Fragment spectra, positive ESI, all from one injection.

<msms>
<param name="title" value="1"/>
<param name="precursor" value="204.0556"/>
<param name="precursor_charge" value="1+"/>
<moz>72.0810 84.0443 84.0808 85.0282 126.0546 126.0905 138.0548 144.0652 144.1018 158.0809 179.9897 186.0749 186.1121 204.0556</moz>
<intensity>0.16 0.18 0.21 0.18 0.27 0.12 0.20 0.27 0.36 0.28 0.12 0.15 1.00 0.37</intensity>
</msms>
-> Small ions: 158.0809 C7H12NO3+, 144.0652 C6H10NO3+, 126.0546 C6H8NO2+, 72.0810 C4H10N+. Elutes at 0.3 min.

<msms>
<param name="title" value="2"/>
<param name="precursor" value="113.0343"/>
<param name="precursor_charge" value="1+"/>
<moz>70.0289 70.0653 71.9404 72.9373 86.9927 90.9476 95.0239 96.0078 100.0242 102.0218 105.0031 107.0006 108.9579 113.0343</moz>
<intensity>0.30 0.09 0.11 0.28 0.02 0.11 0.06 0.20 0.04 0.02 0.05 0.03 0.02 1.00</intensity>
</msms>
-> [M+H]+ of C4H4N2O2, probably Uracil, O=c1cc[nH]c(=O)[nH]1. Elutes at 0.3 min.

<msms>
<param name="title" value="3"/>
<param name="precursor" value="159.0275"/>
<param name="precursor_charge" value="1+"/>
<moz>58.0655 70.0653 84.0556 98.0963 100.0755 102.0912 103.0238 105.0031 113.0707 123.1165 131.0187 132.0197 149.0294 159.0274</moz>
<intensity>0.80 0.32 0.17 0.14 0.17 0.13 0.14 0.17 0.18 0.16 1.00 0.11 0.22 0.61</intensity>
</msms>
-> The ion is C5H4N4NaO+. This ion alone may not settle the call. Elutes at 0.3 min.

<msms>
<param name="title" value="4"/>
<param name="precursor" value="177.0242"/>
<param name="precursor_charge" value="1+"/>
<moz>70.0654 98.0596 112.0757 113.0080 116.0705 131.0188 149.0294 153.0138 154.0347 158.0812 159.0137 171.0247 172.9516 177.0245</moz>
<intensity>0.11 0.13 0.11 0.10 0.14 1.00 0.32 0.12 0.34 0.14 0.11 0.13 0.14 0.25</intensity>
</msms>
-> Mass differences fit H2O to 159.0137, CO to 149.0294, CH2O2 to 131.0188, CH2O2 + H2O to 113.0080. Elutes at 0.4 min.

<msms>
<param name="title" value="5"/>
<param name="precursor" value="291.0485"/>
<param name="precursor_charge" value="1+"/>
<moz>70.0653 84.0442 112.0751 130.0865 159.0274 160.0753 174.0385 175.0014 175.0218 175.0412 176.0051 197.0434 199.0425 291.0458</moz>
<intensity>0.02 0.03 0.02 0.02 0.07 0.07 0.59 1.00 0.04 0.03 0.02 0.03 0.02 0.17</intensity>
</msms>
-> C10H12KN4O4+; most likely C10H12N4O4 as [M+K]+. No structure assigned. This ion alone may not settle the call. Estimated probability 0.79. Elutes at 0.4 min.
Annotated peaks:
- 174.0385 = C4H6N4O4+•
- 175.0014 = C5H4KN4O+ (C5H8O3 lost)
- 291.0458 = precursor

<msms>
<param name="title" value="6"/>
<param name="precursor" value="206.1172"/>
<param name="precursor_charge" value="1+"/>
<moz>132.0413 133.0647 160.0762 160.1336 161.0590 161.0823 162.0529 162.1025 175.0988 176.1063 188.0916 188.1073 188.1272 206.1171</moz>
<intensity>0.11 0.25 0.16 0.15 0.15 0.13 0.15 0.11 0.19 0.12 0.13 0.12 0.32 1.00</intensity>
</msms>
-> Tentative composition C12H16NO2+. Elutes at 0.4 min.

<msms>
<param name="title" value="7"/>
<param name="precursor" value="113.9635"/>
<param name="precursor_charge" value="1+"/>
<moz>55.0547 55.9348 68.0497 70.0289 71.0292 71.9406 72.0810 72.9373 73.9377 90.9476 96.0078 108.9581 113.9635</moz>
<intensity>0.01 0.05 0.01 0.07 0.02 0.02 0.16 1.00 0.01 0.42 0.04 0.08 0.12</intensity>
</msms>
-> Probably not a sample metabolite as such: iron adduct ion, FeC2H4NO+. Estimated probability 0.97. Elutes at 0.4 min.

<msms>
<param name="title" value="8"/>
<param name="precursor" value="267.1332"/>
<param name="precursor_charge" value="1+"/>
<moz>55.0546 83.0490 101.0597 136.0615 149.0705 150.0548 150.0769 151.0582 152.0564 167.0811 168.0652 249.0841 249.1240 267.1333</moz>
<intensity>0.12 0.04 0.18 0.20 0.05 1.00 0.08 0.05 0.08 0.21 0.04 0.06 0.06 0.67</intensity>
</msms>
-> Tentative composition C13H19N2O4+. This ion alone may not settle the call. Estimated probability 0.87. Elutes at 0.4 min.
Annotated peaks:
- 55.0546 = C4H7+
- 83.0490 = C5H7O+ (C8H12N2O3 lost)
- 101.0597 = C5H9O2+ (C8H10N2O2 lost)
- 149.0705 = C8H9N2O+ (C5H10O3 lost)
- 150.0548 = C8H8NO2+ (C5H11NO2 lost)
- 150.0769 = C5H12NO4+ (C8H7N lost)
- 167.0811 = C8H11N2O2+ (C5H8O2 lost)
- 249.1240 = C13H17N2O3+ (H2O lost)
- 267.1333 = precursor

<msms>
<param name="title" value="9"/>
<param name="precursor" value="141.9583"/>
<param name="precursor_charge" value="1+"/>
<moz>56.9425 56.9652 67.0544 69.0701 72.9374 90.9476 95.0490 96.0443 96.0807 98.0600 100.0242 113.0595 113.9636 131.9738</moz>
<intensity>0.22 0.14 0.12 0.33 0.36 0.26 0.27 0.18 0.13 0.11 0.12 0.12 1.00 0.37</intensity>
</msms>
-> Probably not a sample metabolite as such: iron adduct ion, FeC3H4NO2+. This scan alone may not settle the call. Estimated probability 0.95. Elutes at 0.4 min.

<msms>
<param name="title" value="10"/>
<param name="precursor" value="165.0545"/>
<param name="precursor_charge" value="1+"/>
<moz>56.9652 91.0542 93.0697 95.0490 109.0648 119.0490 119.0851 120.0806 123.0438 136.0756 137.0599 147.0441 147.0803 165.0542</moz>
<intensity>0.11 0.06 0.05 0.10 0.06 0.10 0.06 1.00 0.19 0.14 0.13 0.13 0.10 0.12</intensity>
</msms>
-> Mass differences fit H2O to 147.0441, CO to 137.0599, C2H2O to 123.0438, CH2O2 to 119.0490. Small ions: 137.0599 C8H9O2+, 123.0438 C7H7O2+, 109.0648 C7H9O+, 95.0490 C6H7O+, 91.0542 C7H7+. Elutes at 0.5 min.

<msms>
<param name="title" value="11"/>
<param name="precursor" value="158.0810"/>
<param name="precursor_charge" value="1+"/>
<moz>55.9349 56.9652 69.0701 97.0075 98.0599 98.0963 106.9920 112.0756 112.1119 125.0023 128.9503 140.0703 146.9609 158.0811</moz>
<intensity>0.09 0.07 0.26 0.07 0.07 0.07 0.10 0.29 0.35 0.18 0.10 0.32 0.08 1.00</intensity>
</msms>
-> C7H12NO3+; most likely C7H11NO3 as [M+H]+. No structure assigned. Estimated probability 0.80. Elutes at 0.5 min.
Annotated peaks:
- 69.0701 = C5H9+ (C2H3NO3 lost)
- 98.0599 = C5H8NO+ (C2H4O2 lost)
- 112.0756 = C6H10NO+ (CH2O2 lost)
- 140.0703 = C7H10NO2+ (H2O lost)
- 158.0811 = precursor

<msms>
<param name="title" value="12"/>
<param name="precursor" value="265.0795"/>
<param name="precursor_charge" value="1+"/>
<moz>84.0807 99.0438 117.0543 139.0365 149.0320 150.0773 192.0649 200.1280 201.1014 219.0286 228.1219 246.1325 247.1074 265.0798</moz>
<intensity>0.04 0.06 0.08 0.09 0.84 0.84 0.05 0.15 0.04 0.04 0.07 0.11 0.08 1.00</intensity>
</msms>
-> [M+Na]+ of C10H14N2O5, probably Thymidine, Cc1cn(C2CC(O)C(CO)O2)c(=O)[nH]c1=O. Elutes at 0.5 min.

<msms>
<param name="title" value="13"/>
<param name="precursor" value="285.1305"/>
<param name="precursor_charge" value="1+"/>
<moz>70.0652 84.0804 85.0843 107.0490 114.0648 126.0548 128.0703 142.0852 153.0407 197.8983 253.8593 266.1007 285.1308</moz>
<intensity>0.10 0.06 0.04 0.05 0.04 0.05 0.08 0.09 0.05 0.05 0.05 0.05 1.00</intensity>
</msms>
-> C10H17N6O4+; most likely C10H13N5O4 as [M+NH4]+. No structure assigned. This ion alone may not settle the call. Estimated probability 0.75. Elutes at 0.5 min.
Annotated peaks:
- 70.0652 = C4H8N+
- 84.0804 = C5H10N+
- 126.0548 = C6H8NO2+ (C4H9N5O2 lost)
- 128.0703 = C6H10NO2+ (C4H7N5O2 lost)
- 153.0407 = C5H5N4O2+ (C5H12N2O2 lost)
- 285.1308 = precursor

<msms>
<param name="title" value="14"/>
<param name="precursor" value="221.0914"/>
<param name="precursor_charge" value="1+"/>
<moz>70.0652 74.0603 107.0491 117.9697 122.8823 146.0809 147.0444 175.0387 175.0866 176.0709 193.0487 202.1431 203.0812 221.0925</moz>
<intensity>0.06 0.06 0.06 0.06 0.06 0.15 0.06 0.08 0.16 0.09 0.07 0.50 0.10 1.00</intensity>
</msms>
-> The ion is C11H13N2O3+. This scan alone may not settle the call. Elutes at 0.5 min.

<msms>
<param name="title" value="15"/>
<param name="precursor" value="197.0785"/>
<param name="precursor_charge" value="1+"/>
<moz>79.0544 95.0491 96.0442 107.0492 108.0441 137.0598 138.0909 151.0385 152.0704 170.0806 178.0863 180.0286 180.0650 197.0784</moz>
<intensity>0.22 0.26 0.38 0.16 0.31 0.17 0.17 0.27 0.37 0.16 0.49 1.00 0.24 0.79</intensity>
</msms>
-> Small ions: 152.0704 C8H10NO2+, 151.0385 C8H7O3+. Elutes at 0.5 min.

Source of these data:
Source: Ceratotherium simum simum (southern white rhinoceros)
Mass spectrometer: Q Exactive
Preparation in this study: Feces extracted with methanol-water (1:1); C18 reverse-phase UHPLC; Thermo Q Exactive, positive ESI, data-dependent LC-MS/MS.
This injection: method: C18 reverse phase, positive ESI, Q Exactive; material: feces; extract: methanol-water (1:1); health: healthy; sex: male
Data set: SD Zoo - Rhino fecal samples 2019
